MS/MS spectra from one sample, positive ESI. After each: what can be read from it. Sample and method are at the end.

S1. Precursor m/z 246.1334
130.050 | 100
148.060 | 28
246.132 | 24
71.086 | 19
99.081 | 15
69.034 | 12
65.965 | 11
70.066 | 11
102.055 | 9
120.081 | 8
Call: Small ions: 130.050 C5H8NO3+, 102.055 C4H8NO2+, 99.081 C6H11O+. Formula: undetermined. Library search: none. RT = 2.3 min

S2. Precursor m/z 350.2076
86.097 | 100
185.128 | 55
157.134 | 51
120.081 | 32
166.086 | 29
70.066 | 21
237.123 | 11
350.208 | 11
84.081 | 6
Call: Small ions: 157.134 C8H17N2O+, 120.081 C8H10N+, 86.097 C5H12N+. Often a marker: 120.081 (phenylalanine immonium), 86.097 (leucine or isoleucine immonium); isomers are possible. Formula: undetermined. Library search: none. RT = 2.3 min

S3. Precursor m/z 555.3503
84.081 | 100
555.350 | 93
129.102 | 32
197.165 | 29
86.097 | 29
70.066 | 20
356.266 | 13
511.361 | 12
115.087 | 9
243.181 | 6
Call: Small ions: 129.102 C6H13N2O+, 115.087 C5H11N2O+, 86.097 C5H12N+, 84.081 C5H10N+. Often a marker: 86.097 (leucine or isoleucine immonium), 84.081 (lysine or pipecolate immonium); isomers are possible. Formula: undetermined. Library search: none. RT = 2.3 min

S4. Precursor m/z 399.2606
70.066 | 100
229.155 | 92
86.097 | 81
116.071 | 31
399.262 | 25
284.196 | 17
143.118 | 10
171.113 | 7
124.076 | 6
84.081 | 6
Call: Small ions: 171.113 C8H15N2O2+, 143.118 C7H15N2O+, 124.076 C7H10NO+, 116.071 C5H10NO2+, 86.097 C5H12N+. Often a marker: 86.097 (leucine or isoleucine immonium); isomers are possible. Formula: undetermined. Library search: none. RT = 2.3 min

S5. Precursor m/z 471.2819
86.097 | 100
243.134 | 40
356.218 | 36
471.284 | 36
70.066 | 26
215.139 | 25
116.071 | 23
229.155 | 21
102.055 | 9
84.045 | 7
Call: Small ions: 116.071 C5H10NO2+, 102.055 C4H8NO2+, 86.097 C5H12N+, 84.045 C4H6NO+. Often a marker: 86.097 (leucine or isoleucine immonium); isomers are possible. Formula: undetermined. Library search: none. RT = 2.3 min

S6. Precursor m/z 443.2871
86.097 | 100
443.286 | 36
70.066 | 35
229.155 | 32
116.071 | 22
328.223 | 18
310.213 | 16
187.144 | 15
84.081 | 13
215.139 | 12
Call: Small ions: 116.071 C5H10NO2+. Formula: undetermined. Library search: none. RT = 2.3 min

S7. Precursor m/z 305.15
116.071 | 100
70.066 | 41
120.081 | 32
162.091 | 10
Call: Small ions: 162.091 C10H12NO+, 120.081 C8H10N+, 116.071 C5H10NO2+. Often a marker: 120.081 (phenylalanine immonium); isomers are possible. Formula: undetermined. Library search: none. RT = 2.4 min

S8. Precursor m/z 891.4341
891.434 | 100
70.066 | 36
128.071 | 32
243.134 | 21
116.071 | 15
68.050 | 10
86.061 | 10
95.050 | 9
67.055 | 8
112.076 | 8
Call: Small ions: 128.071 C6H10NO2+, 116.071 C5H10NO2+, 112.076 C6H10NO+, 95.050 C6H7O+. Formula: undetermined. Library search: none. RT = 2.4 min

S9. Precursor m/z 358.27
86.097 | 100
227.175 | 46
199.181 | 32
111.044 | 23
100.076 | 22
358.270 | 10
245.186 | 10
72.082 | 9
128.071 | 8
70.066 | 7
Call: Small ions: 128.071 C6H10NO2+, 111.044 C6H7O2+, 100.076 C5H10NO+, 86.097 C5H12N+. Often a marker: 86.097 (leucine or isoleucine immonium); isomers are possible. Formula: undetermined. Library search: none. RT = 2.4 min

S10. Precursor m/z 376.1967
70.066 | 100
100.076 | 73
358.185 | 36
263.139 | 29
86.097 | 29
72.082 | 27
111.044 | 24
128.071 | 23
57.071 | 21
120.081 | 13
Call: Small ions: 128.071 C6H10NO2+, 120.081 C8H10N+, 111.044 C6H7O2+, 100.076 C5H10NO+, 86.097 C5H12N+. Often a marker: 86.097 (leucine or isoleucine immonium); isomers are possible. Formula: undetermined. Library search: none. RT = 2.4 min

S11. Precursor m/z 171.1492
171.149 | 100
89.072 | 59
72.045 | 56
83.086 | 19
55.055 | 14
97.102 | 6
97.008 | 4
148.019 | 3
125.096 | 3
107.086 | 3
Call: Small ions: 97.102 C7H13+, 89.072 C3H9N2O+. Formula: undetermined. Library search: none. RT = 2.4 min

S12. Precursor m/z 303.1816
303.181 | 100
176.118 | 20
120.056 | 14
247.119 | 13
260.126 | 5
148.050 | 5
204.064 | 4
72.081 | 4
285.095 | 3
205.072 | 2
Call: Small ions: 148.050 C7H6N3O+, 120.056 C6H6N3+. Formula: undetermined. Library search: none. RT = 2.4 min

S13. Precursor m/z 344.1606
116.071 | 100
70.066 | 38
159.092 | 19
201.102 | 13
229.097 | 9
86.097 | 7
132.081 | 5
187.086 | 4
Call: Small ions: 159.092 C10H11N2+, 132.081 C9H10N+, 116.071 C5H10NO2+, 86.097 C5H12N+. Often a marker: 159.092 (tryptophan immonium); isomers are possible. Formula: undetermined. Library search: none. RT = 2.5 min

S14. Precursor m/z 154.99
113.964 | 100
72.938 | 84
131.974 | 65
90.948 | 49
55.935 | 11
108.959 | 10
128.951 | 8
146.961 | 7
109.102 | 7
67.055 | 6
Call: Reads as inorganic or metal-containing ion. (p = 0.80). RT = 2.5 min

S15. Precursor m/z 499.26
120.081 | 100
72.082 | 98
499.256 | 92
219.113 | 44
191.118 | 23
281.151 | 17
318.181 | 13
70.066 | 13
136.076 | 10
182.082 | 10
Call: Small ions: 136.076 C8H10NO+, 120.081 C8H10N+. Often a marker: 120.081 (phenylalanine immonium); isomers are possible. Formula: undetermined. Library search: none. RT = 2.5 min

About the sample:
Sample origin: Penicillium viridicatum
Acquired on: Q Exactive Plus
Study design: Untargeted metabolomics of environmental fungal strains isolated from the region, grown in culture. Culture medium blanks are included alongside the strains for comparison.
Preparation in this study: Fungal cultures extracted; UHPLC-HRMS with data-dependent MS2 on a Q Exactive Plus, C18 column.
Method: UHPLC-HRMS ddMS2 C18 Q Exactive Plus
Dataset: environmental fungi dataset 01
Repository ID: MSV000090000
